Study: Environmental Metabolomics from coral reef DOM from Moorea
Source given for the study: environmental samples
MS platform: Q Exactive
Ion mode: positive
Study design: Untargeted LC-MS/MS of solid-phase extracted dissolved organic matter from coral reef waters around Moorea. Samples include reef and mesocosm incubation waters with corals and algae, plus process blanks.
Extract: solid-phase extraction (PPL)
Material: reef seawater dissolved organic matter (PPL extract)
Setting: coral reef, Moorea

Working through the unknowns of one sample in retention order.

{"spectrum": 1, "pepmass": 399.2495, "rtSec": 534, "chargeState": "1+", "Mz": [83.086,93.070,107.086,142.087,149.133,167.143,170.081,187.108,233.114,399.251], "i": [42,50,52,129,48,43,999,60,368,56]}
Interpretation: Fragments with one fitting formula: 170.081 C8H12NO3+, 142.087 C7H12NO2+, 107.086 C8H11+. Formula: undetermined. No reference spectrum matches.

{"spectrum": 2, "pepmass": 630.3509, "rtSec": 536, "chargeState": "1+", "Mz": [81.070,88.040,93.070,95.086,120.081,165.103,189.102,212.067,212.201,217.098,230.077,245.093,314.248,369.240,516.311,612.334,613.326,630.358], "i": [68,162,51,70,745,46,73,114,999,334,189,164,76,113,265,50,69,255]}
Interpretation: Fragments with one fitting formula: 120.081 C8H10N+, 95.086 C7H11+, 88.040 C3H6NO2+. Formula: undetermined. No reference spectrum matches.

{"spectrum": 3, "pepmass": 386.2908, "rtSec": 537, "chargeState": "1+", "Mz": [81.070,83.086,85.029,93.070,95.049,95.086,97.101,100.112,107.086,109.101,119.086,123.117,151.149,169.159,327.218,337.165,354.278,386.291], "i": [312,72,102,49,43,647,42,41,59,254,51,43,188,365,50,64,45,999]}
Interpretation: Fragments with one fitting formula: 169.159 C11H21O+, 95.086 C7H11+, 81.070 C6H9+. Formula: undetermined. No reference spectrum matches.

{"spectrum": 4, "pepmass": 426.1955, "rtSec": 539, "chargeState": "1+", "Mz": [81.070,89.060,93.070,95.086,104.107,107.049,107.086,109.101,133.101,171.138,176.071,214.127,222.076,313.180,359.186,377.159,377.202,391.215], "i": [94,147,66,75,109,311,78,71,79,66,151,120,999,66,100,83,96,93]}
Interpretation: Fragments with one fitting formula: 107.049 C7H7O+, 104.107 C5H14NO+, 89.060 C4H9O2+. Formula: undetermined. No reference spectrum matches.

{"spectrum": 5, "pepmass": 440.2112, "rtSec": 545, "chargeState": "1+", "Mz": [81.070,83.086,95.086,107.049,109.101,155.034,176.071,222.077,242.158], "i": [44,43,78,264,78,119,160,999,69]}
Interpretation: Fragments with one fitting formula: 155.034 C7H7O4+, 107.049 C7H7O+, 95.086 C7H11+. Formula: undetermined. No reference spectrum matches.

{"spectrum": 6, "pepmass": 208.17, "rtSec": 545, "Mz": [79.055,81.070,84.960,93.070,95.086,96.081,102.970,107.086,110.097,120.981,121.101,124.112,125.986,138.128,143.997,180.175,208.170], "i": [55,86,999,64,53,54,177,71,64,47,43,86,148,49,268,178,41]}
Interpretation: Fragments with one fitting formula: 124.112 C8H14N+, 107.086 C8H11+, 81.070 C6H9+. Formula: undetermined. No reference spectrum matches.

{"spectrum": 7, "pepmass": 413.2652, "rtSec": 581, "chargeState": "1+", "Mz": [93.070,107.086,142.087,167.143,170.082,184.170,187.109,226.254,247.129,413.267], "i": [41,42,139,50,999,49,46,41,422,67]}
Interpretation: Fragments with one fitting formula: 170.082 C8H12NO3+, 167.143 C11H19O+, 142.087 C7H12NO2+. Formula: undetermined. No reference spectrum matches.

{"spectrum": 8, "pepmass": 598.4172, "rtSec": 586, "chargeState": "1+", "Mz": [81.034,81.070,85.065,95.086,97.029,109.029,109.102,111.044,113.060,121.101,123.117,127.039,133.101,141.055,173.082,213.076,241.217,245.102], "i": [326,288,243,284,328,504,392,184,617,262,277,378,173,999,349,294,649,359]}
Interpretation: Fragments with one fitting formula: 141.055 C7H9O3+, 113.060 C6H9O2+, 109.029 C6H5O2+. Formula: undetermined. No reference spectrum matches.

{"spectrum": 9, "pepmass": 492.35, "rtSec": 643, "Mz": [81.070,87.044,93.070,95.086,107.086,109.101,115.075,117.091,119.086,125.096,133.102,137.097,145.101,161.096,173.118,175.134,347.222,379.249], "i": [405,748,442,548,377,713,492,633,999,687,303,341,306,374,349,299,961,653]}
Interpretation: Fragments with one fitting formula: 119.086 C9H11+, 109.101 C8H13+, 87.044 C4H7O2+. Formula: undetermined. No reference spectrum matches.

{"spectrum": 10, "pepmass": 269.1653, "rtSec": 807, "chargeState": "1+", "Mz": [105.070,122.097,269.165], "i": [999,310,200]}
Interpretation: Fragments with one fitting formula: 122.097 C8H12N+, 105.070 C8H9+. Formula: undetermined. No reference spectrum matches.
